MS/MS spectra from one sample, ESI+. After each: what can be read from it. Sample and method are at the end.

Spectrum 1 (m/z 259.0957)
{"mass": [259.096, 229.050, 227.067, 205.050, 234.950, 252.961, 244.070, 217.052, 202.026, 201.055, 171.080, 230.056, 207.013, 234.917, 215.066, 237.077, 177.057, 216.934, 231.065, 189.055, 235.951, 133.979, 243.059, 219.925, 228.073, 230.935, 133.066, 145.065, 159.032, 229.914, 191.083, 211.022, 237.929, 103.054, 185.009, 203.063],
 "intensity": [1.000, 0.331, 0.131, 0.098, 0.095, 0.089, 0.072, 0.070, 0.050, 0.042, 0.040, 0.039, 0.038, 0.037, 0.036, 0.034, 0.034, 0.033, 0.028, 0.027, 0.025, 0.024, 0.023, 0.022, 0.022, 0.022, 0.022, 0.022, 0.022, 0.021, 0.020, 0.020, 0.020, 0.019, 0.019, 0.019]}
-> C15H15O4+; most likely C15H14O4 as [M+H]+. No structure assigned. RT = 2.5 min

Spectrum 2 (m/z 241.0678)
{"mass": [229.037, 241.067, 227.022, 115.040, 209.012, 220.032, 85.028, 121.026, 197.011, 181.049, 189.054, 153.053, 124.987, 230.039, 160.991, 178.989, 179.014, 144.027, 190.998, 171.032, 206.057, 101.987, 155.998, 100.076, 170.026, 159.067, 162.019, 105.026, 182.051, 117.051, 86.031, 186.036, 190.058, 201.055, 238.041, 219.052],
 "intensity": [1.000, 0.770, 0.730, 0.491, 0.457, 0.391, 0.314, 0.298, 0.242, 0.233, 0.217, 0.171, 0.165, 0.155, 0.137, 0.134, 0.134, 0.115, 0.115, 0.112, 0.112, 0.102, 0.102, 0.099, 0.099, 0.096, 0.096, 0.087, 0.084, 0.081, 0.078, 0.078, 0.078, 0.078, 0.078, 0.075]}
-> The ion is C9H14NaO6+. A better scan would help confirm this. Some main peaks are unassigned, so the spectrum may be mixed. RT = 2.5 min

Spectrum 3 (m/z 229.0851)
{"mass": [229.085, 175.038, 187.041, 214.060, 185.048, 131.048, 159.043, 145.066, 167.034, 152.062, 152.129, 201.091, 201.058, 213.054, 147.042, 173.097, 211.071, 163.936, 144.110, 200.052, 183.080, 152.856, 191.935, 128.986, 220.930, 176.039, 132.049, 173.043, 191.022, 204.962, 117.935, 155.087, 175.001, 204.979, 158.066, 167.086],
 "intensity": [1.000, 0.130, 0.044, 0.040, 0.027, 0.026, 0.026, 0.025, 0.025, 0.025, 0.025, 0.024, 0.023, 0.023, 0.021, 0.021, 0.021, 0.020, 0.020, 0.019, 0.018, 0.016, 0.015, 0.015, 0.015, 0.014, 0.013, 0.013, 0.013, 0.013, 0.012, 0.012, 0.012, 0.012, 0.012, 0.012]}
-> The ion is C14H13O3+. RT = 2.6 min

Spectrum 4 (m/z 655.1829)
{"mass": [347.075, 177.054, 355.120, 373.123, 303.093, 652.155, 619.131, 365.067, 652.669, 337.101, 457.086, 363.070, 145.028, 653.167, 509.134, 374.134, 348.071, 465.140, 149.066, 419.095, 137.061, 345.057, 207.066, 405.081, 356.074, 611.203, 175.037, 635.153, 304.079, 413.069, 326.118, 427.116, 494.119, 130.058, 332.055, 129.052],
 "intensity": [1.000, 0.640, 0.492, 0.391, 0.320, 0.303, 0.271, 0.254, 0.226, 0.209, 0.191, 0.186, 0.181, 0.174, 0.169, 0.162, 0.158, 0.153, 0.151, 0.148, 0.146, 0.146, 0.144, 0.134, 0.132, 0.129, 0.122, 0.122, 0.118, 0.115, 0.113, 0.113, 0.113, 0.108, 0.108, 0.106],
 "annotation": ["C17H15O8+", "C10H9O3+", "C20H19O6+", "", "C9H19O11+", "", "", "", "", "", "", "C17H15O9+", "C9H5O2+", "", "", "", "", "C22H25O11+", "", "C20H19O10+", "C8H9O2+", "", "C11H11O4+", "C19H17O10+", "", "", "", "", "", "C17H17O12+", "", "C26H19O6+", "", "", "", ""]}
-> The ion is C29H35O17+. A better scan would help confirm this. RT = 2.8 min

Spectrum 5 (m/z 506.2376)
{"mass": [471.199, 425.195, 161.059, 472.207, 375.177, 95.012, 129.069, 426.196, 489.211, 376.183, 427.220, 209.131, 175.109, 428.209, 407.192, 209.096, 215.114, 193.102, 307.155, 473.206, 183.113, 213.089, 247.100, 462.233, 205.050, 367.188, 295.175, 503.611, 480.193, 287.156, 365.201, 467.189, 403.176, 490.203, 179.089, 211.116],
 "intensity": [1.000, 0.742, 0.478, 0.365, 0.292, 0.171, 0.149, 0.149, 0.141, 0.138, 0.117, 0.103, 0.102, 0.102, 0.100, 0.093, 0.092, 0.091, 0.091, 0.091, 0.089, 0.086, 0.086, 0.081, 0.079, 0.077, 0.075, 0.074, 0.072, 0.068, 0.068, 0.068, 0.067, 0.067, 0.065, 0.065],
 "annotation": ["C26H31O8+", "C25H29O6+", "C10H9O2+", "", "C21H27O6+", "C5H3O2+", "C10H9+", "", "C26H33O9+", "", "", "C16H17+", "", "C24H30NO6+", "", "C15H13O+", "", "C15H13+", "C17H23O5+", "", "", "", "", "", "C11H9O4+", "C23H27O4+", "C13H27O7+", "", "", "", "", "", "C22H27O7+", "C25H32NO9+", "", "C8H19O6+"]}
-> Best ion formula, uncertain: C26H36NO9+. RT = 2.6 min

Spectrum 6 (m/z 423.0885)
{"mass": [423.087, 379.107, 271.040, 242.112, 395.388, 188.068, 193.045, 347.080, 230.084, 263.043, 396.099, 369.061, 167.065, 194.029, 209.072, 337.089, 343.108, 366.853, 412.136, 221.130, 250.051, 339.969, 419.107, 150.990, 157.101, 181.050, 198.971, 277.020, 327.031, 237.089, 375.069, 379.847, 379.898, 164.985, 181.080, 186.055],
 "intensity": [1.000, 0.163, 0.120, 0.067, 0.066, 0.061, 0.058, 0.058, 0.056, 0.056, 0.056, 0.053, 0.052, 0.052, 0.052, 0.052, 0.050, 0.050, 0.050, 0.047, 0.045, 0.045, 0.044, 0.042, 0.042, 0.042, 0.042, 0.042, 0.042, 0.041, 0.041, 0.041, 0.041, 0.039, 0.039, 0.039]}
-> Best ion formula, uncertain: C17H20NaO11+. A better scan would help confirm this. RT = 2.5 min

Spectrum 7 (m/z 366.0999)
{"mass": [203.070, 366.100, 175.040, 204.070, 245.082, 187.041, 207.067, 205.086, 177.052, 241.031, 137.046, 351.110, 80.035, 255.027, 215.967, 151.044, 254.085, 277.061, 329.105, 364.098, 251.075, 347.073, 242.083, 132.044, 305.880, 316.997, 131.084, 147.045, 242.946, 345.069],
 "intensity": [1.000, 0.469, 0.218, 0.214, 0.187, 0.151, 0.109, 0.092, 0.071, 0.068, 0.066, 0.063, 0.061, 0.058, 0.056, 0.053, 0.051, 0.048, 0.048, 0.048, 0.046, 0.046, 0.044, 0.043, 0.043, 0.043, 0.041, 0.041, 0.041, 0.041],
 "annotation": ["C12H11O3+", "C17H20NO6S+ (precursor)", "C10H7O3+", "", "C14H13O4+", "C8H11O3S+", "C8H15O4S+", "C12H13O3+", "", "C14H9O2S+", "", "", "CH6NO3+", "", "", "", "C12H16NO3S+", "", "", "", "C13H15O3S+", "", "C11H16NO3S+", "C8H6NO+", "", "", "", "C9H7O2+", "", ""]}
-> The ion is C17H20NO6S+. Class: Coumarins and derivatives. A better scan would help confirm this. RT = 2.4 min

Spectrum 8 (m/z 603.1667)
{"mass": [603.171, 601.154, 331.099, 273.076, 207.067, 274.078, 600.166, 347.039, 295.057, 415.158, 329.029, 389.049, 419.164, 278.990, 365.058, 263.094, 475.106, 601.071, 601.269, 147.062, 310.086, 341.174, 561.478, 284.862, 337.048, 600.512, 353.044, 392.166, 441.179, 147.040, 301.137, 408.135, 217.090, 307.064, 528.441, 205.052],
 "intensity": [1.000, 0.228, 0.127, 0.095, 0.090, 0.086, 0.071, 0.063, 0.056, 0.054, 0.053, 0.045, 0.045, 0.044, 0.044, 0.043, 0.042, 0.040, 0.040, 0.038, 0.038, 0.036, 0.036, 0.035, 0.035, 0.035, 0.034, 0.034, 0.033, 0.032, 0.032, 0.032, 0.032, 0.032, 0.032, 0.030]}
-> Best ion formula, uncertain: C27H32NaO14+. RT = 2.7 min

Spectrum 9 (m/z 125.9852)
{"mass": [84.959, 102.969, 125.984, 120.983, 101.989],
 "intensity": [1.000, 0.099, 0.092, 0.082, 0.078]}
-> Probably not a sample metabolite as such: calcium adduct ion, CaC3H4NO2+. RT = 2.3 min

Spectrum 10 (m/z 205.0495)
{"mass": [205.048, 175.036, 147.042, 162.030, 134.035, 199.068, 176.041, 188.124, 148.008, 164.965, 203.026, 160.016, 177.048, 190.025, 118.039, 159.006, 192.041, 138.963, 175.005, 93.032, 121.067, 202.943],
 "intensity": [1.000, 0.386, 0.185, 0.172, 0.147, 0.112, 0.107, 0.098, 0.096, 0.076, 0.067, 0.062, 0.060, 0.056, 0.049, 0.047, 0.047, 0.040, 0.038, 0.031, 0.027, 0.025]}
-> The ion is C11H9O4+. A better scan would help confirm this. RT = 2.4 min

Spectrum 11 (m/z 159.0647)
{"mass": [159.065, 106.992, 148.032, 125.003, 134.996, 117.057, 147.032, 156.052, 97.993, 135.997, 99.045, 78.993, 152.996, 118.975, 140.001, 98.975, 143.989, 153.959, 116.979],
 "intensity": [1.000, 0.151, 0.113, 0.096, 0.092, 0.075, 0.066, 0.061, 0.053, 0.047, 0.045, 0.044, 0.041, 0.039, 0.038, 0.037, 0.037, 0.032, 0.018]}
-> Best ion formula, uncertain: C7H11O4+. A better scan would help confirm this. RT = 2.4 min

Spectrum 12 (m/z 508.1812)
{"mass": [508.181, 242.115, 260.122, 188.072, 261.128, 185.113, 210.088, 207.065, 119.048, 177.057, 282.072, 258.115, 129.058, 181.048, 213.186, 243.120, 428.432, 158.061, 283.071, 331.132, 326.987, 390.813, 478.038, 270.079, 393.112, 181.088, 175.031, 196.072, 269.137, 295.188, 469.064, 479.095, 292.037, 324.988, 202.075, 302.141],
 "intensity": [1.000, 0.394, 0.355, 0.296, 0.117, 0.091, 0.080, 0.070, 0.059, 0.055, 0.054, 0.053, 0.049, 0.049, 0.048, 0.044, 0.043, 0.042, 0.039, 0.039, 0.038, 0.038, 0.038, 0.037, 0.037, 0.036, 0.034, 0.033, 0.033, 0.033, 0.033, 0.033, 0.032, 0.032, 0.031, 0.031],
 "annotation": ["C24H30NO11+ (precursor)", "", "", "C11H10NO2+", "", "", "", "C11H11O4+", "C8H7O+", "", "", "", "", "C9H9O4+", "", "", "", "", "", "C22H19O3+", "", "", "", "", "", "", "", "", "C14H21O5+", "", "", "", "", "", "", ""]}
-> C24H30NO11+; most likely C24H29NO11 as [M+H]+. No structure assigned. A better scan would help confirm this. RT = 2.5 min

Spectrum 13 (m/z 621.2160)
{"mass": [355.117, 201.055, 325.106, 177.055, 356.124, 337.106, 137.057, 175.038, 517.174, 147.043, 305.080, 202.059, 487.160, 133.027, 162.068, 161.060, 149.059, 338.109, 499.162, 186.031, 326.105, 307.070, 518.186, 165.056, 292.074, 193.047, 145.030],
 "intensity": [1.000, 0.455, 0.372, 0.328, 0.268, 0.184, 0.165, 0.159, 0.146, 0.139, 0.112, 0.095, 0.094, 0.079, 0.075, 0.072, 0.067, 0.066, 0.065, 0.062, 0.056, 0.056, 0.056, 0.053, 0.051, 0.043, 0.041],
 "annotation": ["C20H19O6+", "C12H9O3+", "C19H17O5+", "C10H9O3+", "", "C20H17O5+", "", "C10H7O3+", "C26H29O11+", "C9H7O2+", "C19H13O4+", "", "C25H27O10+", "C8H5O2+", "", "C10H9O2+", "C9H9O2+", "", "C26H27O10+", "", "", "", "", "", "", "", ""]}
-> Tentatively COc1cc(C2Oc3c(OC)cc(C=CC(=O)OCC4OC(OC(C)(C)C(=O)O)C(O)C(O)C4O)cc3C2CO)ccc1O or a related isomer (C30H36O14, [M+H]+). Class: 2-arylbenzofuran flavonoids. A better scan would help confirm this. RT = 2.7 min.
Ranked candidates for C30H36O14 [M+H]+: COc1cc(C2Oc3c(OC)cc(C=CC(=O)OCC4OC(OC(C)(C)C(=O)O)C(O)C(O)C4O)cc3C2CO)ccc1O, p=0.53 | none of these, p=0.47

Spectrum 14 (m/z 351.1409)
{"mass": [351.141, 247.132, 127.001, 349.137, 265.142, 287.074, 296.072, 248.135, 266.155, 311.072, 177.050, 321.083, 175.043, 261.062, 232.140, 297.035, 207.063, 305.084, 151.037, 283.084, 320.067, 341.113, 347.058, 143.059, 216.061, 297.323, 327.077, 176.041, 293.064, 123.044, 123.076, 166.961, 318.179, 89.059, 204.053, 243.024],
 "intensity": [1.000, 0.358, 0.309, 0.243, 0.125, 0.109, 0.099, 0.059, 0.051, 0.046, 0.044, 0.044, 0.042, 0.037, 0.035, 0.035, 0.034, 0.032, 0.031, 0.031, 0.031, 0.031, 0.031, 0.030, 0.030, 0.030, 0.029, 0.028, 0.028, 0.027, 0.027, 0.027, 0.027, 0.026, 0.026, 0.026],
 "annotation": ["", "", "", "", "C13H22NaO4+", "", "", "", "", "", "C8H10NaO3+", "", "", "", "", "", "", "", "C6H8NaO3+", "", "", "", "", "", "", "", "", "", "C12H14NaO7+", "C7H7O2+", "", "", "", "C4H9O2+", "", ""]}
-> Best ion formula, uncertain: C16H24NaO7+. A better scan would help confirm this. RT = 2.6 min

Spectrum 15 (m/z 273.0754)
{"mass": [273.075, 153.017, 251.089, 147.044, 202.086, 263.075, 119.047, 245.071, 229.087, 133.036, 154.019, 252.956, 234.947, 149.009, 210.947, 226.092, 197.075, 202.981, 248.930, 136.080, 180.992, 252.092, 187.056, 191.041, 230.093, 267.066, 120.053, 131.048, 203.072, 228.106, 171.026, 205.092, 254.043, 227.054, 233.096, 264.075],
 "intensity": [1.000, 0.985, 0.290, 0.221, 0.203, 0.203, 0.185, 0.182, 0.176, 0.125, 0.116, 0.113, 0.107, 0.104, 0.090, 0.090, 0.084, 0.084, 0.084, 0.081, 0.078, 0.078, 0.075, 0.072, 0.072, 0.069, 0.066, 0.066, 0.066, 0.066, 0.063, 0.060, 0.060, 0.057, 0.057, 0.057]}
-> Tentatively naringenin, O=C1CC(c2ccc(O)cc2)Oc2cc(O)cc(O)c21 or a related isomer (C15H12O5, [M+H]+). RT = 2.7 min

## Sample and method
Organism or sample type: Citrus sinensis
MS platform: maXis 4G
Preparation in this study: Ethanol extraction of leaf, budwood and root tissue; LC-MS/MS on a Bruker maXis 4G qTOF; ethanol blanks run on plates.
Strain: Hamlin scion
Extract: ethanol
Material: Budwood
Study: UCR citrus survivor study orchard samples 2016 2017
